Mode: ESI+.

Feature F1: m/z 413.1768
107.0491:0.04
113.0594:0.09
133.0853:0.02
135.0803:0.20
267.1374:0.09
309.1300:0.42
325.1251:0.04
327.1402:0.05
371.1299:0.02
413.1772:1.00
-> Likely Fluocinolone, CC12C=CC(=O)C=C1C(F)CC1C3CC(O)C(O)(C(=O)CO)C3(C)CC(O)C12F (C21H26F2O6, [M+H]+). Retention time: 225 s.
Ranked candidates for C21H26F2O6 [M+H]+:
Fluocinolone, CC12C=CC(=O)C=C1C(F)CC1C3CC(O)C(O)(C(=O)CO)C3(C)CC(O)C12F, p=0.79
none of these, p=0.21
Assigned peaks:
m/z 107.0491 C7H7O+
m/z 113.0594 C6H9O2+
m/z 135.0803 C9H11O+
m/z 309.1300 C17H19F2O3+ (loss of C4H8O3)
m/z 325.1251 C17H19F2O4+ (loss of C4H8O2)
m/z 371.1299 C18H21F2O6+ (loss of C3H6)
m/z 413.1772 precursor

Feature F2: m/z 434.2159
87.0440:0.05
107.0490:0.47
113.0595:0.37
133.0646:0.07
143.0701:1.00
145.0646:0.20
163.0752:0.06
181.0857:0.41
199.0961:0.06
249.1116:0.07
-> Ion formula probably C23H32NO7+. Retention time: 226 s.
Assigned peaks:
m/z 87.0440 C4H7O2+
m/z 107.0490 C7H7O+
m/z 113.0595 C6H9O2+
m/z 133.0646 C9H9O+
m/z 143.0701 C7H11O3+
m/z 145.0646 C10H9O+
m/z 163.0752 C10H11O2+
m/z 181.0857 C10H13O3+
m/z 199.0961 C10H15O4+
m/z 249.1116 C14H17O4+ (loss of C9H15NO3)

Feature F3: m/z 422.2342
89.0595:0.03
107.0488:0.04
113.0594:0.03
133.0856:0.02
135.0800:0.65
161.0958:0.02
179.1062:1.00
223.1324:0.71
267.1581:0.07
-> Ranked ion formulas (unconfirmed): C23H36NO4S+, score 0.36; C26H32NO4+, score 0.17. Retention time: 227 s.

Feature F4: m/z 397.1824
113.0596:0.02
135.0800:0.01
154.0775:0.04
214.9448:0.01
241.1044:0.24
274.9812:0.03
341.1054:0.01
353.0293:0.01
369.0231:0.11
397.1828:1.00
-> Ion formula probably C18H30NaO8+. Retention time: 233 s.
Assigned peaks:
m/z 113.0596 C6H9O2+
m/z 135.0800 C9H11O+
m/z 154.0775 C12H10+•
m/z 241.1044 C10H18NaO5+ (loss of C8H12O3)
m/z 397.1828 precursor

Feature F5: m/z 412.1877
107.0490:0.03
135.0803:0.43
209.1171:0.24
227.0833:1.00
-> Likely CC(C)(c1ccc(OCC(O)CO)cc1)c1ccc(OCC(O)CCl)cc1 (C21H27ClO5, [M+NH4]+). Retention time: 235 s.
Ranked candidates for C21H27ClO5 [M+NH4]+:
CC(C)(c1ccc(OCC(O)CO)cc1)c1ccc(OCC(O)CCl)cc1, p=0.80
none of these, p=0.20
Assigned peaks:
m/z 135.0803 C9H11O+
m/z 209.1171 C12H17O3+ (*C(C)(C)c1ccc(OCC(O)CO)cc1)
m/z 227.0833 C12H16ClO2+ (*C(C)(C)c1ccc(OCC(O)CCl)cc1)

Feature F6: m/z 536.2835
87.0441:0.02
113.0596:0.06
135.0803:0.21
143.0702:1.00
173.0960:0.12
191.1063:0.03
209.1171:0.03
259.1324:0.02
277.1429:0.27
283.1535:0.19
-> Ranked ion formulas (unconfirmed): C28H42NO9+, score 0.73. If right, neutral C28H38O9, [M+NH4]+. If C28H42NO9+: peaks explained: 283.1535 C15H23O5+, 277.1429 C16H21O4+, 173.0960 C12H13O+, 143.0702 C7H11O3+, 135.0803 C9H11O+, 113.0596 C6H9O2+. Retention time: 238 s.

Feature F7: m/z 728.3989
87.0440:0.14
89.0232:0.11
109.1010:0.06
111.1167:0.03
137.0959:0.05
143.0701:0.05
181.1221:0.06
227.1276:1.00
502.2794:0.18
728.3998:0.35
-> Ranked ion formulas (unconfirmed): C40H58NO11+, score 0.55. If C40H58NO11+: fragment formulas: 502.2794 C28H40NO7+, 227.1276 C12H19O4+, 181.1221 C11H17O2+, 143.0701 C7H11O3+, 137.0959 C9H13O+, 109.1010 C8H13+, 89.0232 C3H5O3+, 87.0440 C4H7O2+. Retention time: 239 s.

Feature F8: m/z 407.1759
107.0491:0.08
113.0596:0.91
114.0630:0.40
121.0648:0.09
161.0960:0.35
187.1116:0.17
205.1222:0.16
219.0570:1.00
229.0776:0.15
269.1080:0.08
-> Fragments with one fitting formula: 121.0648 C8H9O+, 113.0596 C6H9O2+, 107.0491 C7H7O+. Retention time: 240 s.

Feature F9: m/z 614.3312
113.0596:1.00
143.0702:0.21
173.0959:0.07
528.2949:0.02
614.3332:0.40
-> Ranked ion formulas (unconfirmed): C34H48NO9+, score 0.70. If C34H48NO9+: assigned ions: 173.0959 C12H13O+, 143.0702 C7H11O3+, 113.0596 C6H9O2+. Retention time: 242 s.

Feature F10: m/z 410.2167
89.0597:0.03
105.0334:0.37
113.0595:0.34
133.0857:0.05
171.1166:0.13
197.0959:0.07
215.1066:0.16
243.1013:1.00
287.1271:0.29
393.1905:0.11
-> Neutral losses: NH3 to 393.1905. Fragments with one fitting formula: 171.1166 C13H15+. Retention time: 243 s.

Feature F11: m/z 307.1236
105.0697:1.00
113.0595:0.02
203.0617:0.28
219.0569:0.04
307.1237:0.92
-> Fragments with one fitting formula: 105.0697 C8H9+. Ranked ion formulas (unconfirmed): C16H17F2N2O2+, score 0.30; C10H19N4O7+, score 0.08. Retention time: 246 s.

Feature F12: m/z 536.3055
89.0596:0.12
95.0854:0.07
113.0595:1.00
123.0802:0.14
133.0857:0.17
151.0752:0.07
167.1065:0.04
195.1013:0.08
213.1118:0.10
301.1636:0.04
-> Ion C25H46NO11+, likely [M+NH4]+ of C25H42O11; structure open. Retention time: 248 s.
Assigned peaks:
m/z 89.0596 C4H9O2+
m/z 95.0854 C7H11+
m/z 113.0595 C6H9O2+
m/z 123.0802 C8H11O+
m/z 133.0857 C6H13O3+
m/z 151.0752 C9H11O2+
m/z 195.1013 C11H15O3+
m/z 213.1118 C11H17O4+

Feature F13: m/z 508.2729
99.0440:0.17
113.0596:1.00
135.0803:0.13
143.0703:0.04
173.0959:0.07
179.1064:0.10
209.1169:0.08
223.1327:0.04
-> Ranked ion formulas (unconfirmed): C23H42NO11+, score 0.51; C27H42NO6S+, score 0.11. If right, neutral C23H38O11, [M+NH4]+. If C23H42NO11+: fragments: 223.1327 C13H19O3+, 209.1169 C12H17O3+, 179.1064 C11H15O2+, 173.0959 C12H13O+, 143.0703 C7H11O3+, 135.0803 C9H11O+, 113.0596 C6H9O2+, 99.0440 C5H7O2+. Retention time: 252 s.

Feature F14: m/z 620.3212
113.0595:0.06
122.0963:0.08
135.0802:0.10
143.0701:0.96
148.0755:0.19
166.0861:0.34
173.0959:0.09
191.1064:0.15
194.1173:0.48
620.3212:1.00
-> Ion formula probably C36H46NO8+. Retention time: 252 s.
Assigned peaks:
m/z 113.0595 C6H9O2+
m/z 122.0963 C8H12N+
m/z 135.0802 C9H11O+
m/z 143.0701 C7H11O3+
m/z 148.0755 C9H10NO+
m/z 166.0861 C9H12NO2+
m/z 173.0959 C12H13O+
m/z 191.1064 C12H15O2+
m/z 194.1173 C11H16NO2+
m/z 620.3212 precursor

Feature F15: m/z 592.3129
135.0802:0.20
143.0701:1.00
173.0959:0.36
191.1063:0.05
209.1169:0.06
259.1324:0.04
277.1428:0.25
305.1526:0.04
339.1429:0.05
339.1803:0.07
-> Fragments with one fitting formula: 143.0701 C7H11O3+. Ranked ion formulas (unconfirmed): C31H46NO10+, score 0.18. Retention time: 253 s.

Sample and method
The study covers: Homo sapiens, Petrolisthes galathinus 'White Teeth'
Acquired on: Q Exactive
Extract: methanol-water (1:1)
Method: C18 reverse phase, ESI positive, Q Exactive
Title: phase2 1000 teeth
Keywords: Teeth, Stains
